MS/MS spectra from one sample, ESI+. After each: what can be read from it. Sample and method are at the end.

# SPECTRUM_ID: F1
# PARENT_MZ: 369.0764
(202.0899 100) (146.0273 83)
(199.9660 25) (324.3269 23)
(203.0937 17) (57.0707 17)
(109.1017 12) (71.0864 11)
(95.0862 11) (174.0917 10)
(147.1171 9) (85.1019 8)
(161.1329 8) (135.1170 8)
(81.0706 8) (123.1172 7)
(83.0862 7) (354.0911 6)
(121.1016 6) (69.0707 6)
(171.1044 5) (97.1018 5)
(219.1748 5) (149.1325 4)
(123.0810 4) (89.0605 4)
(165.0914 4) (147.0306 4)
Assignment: Fragments with one fitting formula: 161.1329 C12H17+, 147.1171 C11H15+, 135.1170 C10H15+, 123.1172 C9H15+, 121.1016 C9H13+, 109.1017 C8H13+, 97.1018 C7H13+, 95.0862 C7H11+, 85.1019 C6H13+, 83.0862 C6H11+, 81.0706 C6H9+, 71.0864 C5H11+, 69.0707 C5H9+, 57.0707 C4H9+. Ranked ion formulas (unconfirmed): C15H17N2O7S+, score 0.20. It comes off at 2101 s.

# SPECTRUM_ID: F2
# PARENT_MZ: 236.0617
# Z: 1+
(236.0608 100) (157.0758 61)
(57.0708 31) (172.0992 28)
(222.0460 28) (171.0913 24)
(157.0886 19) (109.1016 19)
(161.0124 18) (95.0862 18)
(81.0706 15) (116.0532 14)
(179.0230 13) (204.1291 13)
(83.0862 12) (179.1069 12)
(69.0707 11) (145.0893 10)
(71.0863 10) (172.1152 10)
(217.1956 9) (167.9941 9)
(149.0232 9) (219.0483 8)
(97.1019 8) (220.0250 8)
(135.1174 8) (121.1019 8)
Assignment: No annotation. It comes off at 2101 s.

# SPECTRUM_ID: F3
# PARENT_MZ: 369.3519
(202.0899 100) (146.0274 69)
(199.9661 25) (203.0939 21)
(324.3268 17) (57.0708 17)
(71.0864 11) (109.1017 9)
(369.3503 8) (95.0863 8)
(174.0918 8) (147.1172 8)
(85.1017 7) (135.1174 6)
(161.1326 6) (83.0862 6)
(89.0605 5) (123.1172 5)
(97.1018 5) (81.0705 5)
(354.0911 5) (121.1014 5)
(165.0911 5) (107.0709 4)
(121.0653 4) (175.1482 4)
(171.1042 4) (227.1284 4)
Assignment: Fragments with one fitting formula: 161.1326 C12H17+, 147.1172 C11H15+, 135.1174 C10H15+, 123.1172 C9H15+, 109.1017 C8H13+, 97.1018 C7H13+, 95.0863 C7H11+, 89.0605 C4H9O2+, 85.1017 C6H13+, 83.0862 C6H11+, 71.0864 C5H11+, 57.0708 C4H9+. It comes off at 2101 s.

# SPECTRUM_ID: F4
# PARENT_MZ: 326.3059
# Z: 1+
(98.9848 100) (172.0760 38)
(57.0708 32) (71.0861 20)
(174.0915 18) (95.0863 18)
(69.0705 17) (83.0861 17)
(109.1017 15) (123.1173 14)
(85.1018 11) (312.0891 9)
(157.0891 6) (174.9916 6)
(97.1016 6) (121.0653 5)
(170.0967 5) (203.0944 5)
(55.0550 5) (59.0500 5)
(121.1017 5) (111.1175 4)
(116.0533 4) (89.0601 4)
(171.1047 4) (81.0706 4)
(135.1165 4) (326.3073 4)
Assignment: Ion formula C20H40NO2+; adduct and structure open. It comes off at 2102 s.

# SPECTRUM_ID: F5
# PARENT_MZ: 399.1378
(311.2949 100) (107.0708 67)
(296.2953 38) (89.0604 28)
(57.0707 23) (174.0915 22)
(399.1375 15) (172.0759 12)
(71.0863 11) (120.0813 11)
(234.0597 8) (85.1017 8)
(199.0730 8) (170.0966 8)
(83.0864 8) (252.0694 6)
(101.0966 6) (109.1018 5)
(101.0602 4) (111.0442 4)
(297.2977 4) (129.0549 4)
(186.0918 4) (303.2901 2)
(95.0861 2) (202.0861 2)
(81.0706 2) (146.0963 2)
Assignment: Fragments with one fitting formula: 120.0813 C8H10N+, 107.0708 C4H11O3+, 101.0966 C6H13O+, 89.0604 C4H9O2+, 85.1017 C6H13+, 83.0864 C6H11+, 71.0863 C5H11+, 57.0707 C4H9+. It comes off at 2102 s.

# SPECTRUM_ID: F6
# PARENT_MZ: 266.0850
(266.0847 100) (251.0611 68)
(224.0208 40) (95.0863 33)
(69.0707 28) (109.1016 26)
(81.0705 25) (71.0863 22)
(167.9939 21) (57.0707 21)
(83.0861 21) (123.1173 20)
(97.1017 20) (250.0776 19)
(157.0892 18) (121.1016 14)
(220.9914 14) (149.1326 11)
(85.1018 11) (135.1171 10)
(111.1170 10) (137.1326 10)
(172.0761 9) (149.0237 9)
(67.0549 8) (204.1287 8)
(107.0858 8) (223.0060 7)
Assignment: Best ion formula, uncertain: C13H16NO3S+. This spectrum alone may not be enough to confirm it. It comes off at 2102 s.
Peak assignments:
- m/z 57.0707 C4H9+
- m/z 67.0549 C5H7+ (loss of C8H9NO3S)
- m/z 69.0707 C5H9+ (loss of C8H7NO3S)
- m/z 71.0863 C5H11+ (loss of C8H5NO3S)
- m/z 81.0705 C6H9+ (loss of C7H7NO3S)
- m/z 83.0861 C6H11+ (loss of C7H5NO3S)
- m/z 95.0863 C7H11+ (loss of C6H5NO3S)
- m/z 97.1017 C7H13+ (loss of C6H3NO3S)
- m/z 107.0858 C8H11+ (loss of C5H5NO3S)
- m/z 109.1016 C8H13+ (loss of C5H3NO3S)
- m/z 121.1016 C9H13+ (loss of C4H3NO3S)
- m/z 135.1171 C10H15+ (loss of C3HNO3S)
- m/z 149.0237 C8H5O3+ (loss of C5H11NS)
- m/z 157.0892 C11H11N+•
- m/z 172.0761 C11H10NO+ (loss of C2H6O2S)
- m/z 266.0847 C13H16NO3S+ precursor

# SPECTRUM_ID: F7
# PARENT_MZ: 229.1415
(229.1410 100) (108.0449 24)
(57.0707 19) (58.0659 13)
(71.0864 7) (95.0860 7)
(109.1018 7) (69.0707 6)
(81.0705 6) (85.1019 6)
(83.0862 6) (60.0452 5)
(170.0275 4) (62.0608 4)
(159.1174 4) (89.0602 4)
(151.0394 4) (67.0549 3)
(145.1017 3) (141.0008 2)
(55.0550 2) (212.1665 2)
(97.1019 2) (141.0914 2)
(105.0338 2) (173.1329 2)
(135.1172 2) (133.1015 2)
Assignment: Best ion formula, uncertain: C10H22NaO4+. This spectrum alone may not be enough to confirm it. It comes off at 2102 s.
Peak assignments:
- m/z 55.0550 C4H7+ (loss of C6H15NaO4)
- m/z 57.0707 C4H9+ (loss of C6H13NaO4)
- m/z 67.0549 C5H7+ (loss of C5H15NaO4)
- m/z 69.0707 C5H9+ (loss of C5H13NaO4)
- m/z 71.0864 C5H11+ (loss of C5H11NaO4)
- m/z 81.0705 C6H9+ (loss of C4H13NaO4)
- m/z 83.0862 C6H11+ (loss of C4H11NaO4)
- m/z 85.1019 C6H13+ (loss of C4H9NaO4)
- m/z 89.0602 C4H9O2+ (loss of C6H13NaO2)
- m/z 95.0860 C7H11+ (loss of C3H11NaO4)
- m/z 97.1019 C7H13+ (loss of C3H9NaO4)
- m/z 109.1018 C8H13+ (loss of C2H9NaO4)
- m/z 133.1015 C10H13+ (loss of H9NaO4)
- m/z 135.1172 C10H15+ (loss of H7NaO4)
- m/z 141.0914 C8H13O2+ (loss of C2H9NaO2)
- m/z 229.1410 C10H22NaO4+ precursor

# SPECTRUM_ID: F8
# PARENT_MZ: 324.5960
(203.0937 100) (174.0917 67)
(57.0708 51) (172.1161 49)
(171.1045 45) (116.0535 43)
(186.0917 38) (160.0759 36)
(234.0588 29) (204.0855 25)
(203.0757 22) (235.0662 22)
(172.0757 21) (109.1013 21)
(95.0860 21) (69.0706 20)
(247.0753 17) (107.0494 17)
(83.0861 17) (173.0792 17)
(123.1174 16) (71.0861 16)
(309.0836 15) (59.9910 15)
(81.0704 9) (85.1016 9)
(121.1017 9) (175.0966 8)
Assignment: Fragments with one fitting formula: 123.1174 C9H15+, 121.1017 C9H13+, 109.1013 C8H13+, 95.0860 C7H11+, 85.1016 C6H13+, 83.0861 C6H11+, 81.0704 C6H9+, 71.0861 C5H11+, 69.0706 C5H9+, 57.0708 C4H9+. It comes off at 2102 s.

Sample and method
Source given for the study: environmental samples
Study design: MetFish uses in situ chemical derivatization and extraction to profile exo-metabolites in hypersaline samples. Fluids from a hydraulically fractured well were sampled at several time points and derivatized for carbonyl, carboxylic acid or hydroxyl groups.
Method: amino acid targeted analysis
Material: fracking fluid
Title: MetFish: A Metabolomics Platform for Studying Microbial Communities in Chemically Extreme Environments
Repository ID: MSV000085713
